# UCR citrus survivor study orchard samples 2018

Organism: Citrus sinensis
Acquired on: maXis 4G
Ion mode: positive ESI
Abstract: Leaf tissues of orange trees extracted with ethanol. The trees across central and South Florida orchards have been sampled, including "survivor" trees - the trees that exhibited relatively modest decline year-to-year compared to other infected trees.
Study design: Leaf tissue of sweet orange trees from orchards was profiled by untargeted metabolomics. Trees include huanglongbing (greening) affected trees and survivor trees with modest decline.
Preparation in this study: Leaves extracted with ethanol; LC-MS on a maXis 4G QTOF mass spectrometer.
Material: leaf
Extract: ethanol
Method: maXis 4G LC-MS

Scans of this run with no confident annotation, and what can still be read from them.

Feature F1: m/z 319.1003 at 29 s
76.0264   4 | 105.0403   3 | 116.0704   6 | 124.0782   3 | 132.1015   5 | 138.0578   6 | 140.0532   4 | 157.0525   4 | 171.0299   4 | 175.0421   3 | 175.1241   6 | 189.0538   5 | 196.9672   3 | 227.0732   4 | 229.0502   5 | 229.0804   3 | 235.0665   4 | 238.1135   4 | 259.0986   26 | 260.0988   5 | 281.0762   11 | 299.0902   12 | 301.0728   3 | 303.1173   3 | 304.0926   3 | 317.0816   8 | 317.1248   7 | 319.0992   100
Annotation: By mass alone: 132.1015 C6H14NO2+, 116.0704 C5H10NO2+.

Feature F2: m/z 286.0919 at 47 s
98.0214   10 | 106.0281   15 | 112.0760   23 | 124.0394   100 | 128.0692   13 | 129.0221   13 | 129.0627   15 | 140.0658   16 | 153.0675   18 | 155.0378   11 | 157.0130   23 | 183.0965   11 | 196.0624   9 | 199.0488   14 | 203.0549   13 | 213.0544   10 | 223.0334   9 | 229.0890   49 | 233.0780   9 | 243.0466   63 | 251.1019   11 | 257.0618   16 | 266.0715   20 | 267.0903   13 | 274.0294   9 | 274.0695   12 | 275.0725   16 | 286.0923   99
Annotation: Tentative composition C12H16NO7+.

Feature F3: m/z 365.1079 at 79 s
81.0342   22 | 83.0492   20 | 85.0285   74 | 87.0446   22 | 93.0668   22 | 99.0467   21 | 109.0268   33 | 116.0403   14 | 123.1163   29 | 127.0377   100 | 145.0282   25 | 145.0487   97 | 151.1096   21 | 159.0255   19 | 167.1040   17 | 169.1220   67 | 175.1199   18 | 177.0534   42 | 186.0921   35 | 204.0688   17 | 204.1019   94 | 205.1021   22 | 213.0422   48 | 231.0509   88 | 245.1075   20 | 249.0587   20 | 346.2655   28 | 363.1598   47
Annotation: Tentative composition C14H21O11+.

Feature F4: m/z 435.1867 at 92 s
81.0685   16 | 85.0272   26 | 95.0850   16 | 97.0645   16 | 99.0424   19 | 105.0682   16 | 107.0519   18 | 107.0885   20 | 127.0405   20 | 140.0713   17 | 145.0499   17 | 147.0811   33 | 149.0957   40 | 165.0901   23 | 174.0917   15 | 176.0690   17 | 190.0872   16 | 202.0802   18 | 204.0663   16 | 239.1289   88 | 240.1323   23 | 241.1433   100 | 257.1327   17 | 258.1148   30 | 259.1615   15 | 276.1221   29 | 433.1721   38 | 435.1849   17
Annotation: By mass alone: 149.0957 C10H13O+, 97.0645 C6H9O+, 95.0850 C7H11+.

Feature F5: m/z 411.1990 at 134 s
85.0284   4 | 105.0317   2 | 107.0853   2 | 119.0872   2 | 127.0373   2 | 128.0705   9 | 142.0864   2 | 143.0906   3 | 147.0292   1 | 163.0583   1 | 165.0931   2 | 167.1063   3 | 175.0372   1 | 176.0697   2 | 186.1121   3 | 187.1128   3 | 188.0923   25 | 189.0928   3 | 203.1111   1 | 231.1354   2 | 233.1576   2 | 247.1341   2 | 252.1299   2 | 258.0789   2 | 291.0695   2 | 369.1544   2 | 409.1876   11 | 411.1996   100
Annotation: By mass alone: 142.0864 C7H12NO2+, 128.0705 C6H10NO2+, 107.0853 C8H11+, 85.0284 C4H5O2+.

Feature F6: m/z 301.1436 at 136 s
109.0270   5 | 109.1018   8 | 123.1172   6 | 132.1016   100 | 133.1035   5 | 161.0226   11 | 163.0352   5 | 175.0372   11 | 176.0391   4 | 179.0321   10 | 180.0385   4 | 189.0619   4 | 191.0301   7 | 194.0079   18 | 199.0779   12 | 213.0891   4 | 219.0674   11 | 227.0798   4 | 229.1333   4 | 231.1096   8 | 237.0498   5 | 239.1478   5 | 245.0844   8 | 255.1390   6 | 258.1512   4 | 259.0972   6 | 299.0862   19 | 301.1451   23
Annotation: By mass alone: 132.1016 C6H14NO2+, 123.1172 C9H15+.

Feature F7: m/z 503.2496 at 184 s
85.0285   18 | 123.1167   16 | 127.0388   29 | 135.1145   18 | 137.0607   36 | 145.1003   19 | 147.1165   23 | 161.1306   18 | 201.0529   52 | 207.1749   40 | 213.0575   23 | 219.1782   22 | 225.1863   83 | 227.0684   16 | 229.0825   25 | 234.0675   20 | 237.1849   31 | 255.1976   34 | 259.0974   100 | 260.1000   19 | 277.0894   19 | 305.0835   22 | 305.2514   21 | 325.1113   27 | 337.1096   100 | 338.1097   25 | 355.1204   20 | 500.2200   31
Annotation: Tentative composition C24H39O11+. This ion alone may not settle the call.

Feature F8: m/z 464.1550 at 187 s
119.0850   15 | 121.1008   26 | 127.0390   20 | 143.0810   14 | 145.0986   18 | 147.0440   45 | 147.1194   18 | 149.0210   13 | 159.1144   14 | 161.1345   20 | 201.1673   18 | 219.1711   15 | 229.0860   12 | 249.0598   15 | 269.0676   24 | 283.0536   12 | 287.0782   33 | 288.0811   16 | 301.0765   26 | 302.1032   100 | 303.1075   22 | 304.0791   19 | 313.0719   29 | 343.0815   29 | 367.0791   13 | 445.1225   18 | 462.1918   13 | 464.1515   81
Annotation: Mass differences fit C6H10O5 to 302.1032. By mass alone: 143.0810 C6H11N2O2+, 127.0390 C6H7O3+, 121.1008 C9H13+, 119.0850 C9H11+.

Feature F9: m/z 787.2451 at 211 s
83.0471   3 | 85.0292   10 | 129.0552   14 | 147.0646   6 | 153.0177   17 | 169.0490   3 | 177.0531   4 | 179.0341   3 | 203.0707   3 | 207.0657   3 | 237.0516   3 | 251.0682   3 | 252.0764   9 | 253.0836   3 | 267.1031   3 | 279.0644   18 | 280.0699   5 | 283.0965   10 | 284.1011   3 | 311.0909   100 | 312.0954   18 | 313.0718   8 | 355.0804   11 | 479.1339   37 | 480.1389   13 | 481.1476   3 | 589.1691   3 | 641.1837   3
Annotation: Tentative composition C38H43O18+.
Fragment ions: 85.0292 C4H5O2+ | 129.0552 C6H9O3+ | 147.0646 C6H11O4+ | 153.0177 C7H5O4+ | 279.0644 C17H11O4+ | 283.0965 C17H15O4+ | 311.0909 C18H15O5+ | 355.0804 C19H15O7+ | 479.1339 C26H23O9+

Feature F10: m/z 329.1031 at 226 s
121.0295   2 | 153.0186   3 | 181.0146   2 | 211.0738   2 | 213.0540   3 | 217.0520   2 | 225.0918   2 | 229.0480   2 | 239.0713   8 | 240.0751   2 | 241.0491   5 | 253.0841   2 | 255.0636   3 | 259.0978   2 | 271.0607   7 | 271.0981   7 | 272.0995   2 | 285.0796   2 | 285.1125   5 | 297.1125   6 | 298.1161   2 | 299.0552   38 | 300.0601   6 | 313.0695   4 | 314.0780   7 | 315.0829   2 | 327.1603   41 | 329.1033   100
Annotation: Tentative composition C18H17O6+. A better scan would help confirm this.

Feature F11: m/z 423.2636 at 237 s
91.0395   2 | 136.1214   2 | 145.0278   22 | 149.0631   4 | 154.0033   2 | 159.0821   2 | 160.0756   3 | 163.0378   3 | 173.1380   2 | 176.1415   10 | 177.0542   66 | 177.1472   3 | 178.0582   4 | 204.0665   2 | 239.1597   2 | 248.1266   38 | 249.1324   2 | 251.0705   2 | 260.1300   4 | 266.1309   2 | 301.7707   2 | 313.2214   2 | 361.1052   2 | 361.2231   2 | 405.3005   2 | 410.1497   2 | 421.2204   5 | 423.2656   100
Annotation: Likely formula C26H34N2O3 ([M+H]+, ion C26H35N2O3+).
Fragment ions: 145.0278 C9H5O2+ | 160.0756 C10H10NO+ | 163.0378 C9H7O3+ | 177.0542 C10H9O3+ | 423.2656 C26H35N2O3+ precursor

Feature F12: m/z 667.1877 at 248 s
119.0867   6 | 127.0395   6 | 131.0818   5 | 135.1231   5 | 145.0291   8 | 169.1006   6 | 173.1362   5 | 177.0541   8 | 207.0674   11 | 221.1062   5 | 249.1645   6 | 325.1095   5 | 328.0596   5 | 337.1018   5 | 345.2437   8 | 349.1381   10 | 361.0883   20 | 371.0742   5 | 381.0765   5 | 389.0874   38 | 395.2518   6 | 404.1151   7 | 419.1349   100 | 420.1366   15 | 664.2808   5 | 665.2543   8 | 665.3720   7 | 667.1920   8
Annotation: Likely formula C30H34O17 ([M+H]+, ion C30H35O17+).
Fragment ions: 127.0395 C6H7O3+ | 145.0291 C9H5O2+ | 169.1006 C13H13+ | 177.0541 C10H9O3+ | 249.1645 C19H21+ | 371.0742 C19H15O8+ | 389.0874 C19H17O9+ | 419.1349 C21H23O9+ | 667.1920 C30H35O17+ precursor

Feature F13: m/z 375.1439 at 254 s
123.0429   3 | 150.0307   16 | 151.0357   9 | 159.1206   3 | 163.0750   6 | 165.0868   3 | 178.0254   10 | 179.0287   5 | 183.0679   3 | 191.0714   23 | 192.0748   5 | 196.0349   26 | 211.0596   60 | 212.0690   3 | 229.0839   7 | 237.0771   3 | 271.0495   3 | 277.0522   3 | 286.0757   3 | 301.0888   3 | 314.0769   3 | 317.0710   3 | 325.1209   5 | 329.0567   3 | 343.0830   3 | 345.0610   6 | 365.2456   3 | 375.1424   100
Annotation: Likely formula C20H22O7 ([M+H]+, ion C20H23O7+). A better scan would help confirm this.
Fragment ions: 123.0429 C7H7O2+ | 150.0307 C8H6O3+• | 163.0750 C10H11O2+ | 178.0254 C9H6O4+• | 211.0596 C10H11O5+ | 375.1424 C20H23O7+ precursor
Chance of each structure for C20H22O7 [M+H]+: COc1ccc(C=CC(=O)c2c(O)cc(OC)c(OC)c2OC)cc1OC (0.04) | 5,6,7,3',4'-Pentamethoxyflavanone, COc1ccc(C2CC(=O)c3c(cc(OC)c(OC)c3OC)O2)cc1OC (0.03) | COc1ccc(OC)c(C=CC(=O)c2c(OC)cc(OC)c(OC)c2O)c1 (0.03) | 3',4',5,7,8-Pentamethoxyflavanone, COc1ccc(C2CC(=O)c3c(OC)cc(OC)c(OC)c3O2)cc1OC (0.03) | something else (0.87)

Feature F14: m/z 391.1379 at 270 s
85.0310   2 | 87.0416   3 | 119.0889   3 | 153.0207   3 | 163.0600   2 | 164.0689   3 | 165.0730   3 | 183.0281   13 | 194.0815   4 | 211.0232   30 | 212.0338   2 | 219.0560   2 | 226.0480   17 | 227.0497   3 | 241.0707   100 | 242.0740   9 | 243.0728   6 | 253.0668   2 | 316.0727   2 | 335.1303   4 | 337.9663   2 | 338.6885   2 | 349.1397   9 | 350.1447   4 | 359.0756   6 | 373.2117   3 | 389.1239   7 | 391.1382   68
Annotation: Likely formula C20H22O8 ([M+H]+, ion C20H23O8+). A better scan would help confirm this.
Fragment ions: 183.0281 C8H7O5+ | 211.0232 C9H7O6+ | 241.0707 C11H13O6+ | 391.1382 C20H23O8+ precursor

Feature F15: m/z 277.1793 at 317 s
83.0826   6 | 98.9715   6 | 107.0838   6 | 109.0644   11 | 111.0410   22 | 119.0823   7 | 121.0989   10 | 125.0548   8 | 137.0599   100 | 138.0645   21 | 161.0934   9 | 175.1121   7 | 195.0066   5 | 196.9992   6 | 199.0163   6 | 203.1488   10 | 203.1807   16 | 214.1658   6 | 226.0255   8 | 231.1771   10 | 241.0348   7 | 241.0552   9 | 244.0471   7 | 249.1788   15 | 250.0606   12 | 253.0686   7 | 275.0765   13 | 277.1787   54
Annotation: Composition C17H25O3+; not identified further.

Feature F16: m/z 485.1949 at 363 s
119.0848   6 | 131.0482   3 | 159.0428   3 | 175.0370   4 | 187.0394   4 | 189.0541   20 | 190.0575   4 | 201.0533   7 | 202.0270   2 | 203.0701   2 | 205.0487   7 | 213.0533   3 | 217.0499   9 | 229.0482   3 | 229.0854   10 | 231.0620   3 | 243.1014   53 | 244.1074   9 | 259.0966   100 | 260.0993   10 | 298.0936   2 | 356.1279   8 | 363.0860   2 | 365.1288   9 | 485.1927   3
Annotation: Tentative composition C30H29O6+. A better scan would help confirm this.
Fragment ions: 119.0848 C9H11+ | 187.0394 C11H7O3+ | 189.0541 C11H9O3+ | 205.0487 C11H9O4+ | 217.0499 C12H9O4+ | 229.0854 C14H13O3+ | 243.1014 C15H15O3+ | 259.0966 C15H15O4+ | 485.1927 C30H29O6+ precursor

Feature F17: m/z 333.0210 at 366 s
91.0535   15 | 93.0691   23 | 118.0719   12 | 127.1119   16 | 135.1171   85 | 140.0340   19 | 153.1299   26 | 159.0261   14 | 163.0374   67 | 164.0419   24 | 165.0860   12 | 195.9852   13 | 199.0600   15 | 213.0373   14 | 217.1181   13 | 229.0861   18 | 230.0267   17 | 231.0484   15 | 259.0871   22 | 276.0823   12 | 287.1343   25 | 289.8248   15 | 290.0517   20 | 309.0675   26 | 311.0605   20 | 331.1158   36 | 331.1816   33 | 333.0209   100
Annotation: Tentative composition C14H9ClF2N2NaO2+. A better scan would help confirm this. Some main peaks are unassigned, so the spectrum may be mixed.

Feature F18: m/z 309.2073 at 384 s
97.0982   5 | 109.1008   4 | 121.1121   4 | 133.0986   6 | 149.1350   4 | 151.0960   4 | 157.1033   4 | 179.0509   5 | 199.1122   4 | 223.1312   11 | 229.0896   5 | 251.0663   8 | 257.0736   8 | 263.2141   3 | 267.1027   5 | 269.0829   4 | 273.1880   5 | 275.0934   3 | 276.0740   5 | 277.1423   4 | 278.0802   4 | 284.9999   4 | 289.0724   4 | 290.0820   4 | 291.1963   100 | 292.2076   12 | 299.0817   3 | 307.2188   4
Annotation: Tentative composition C18H29O4+. A better scan would help confirm this.
Fragment ions: 109.1008 C8H13+ | 151.0960 C6H15O4+ | 291.1963 C18H27O3+ loss of H2O

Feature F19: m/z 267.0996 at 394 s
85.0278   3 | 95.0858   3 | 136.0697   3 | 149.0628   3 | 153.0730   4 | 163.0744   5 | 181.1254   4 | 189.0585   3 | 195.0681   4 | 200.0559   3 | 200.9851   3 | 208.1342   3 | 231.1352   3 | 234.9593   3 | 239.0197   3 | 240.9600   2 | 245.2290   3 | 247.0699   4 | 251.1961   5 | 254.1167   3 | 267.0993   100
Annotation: Composition C15H16NaO3+; not identified further. This ion alone may not settle the call.
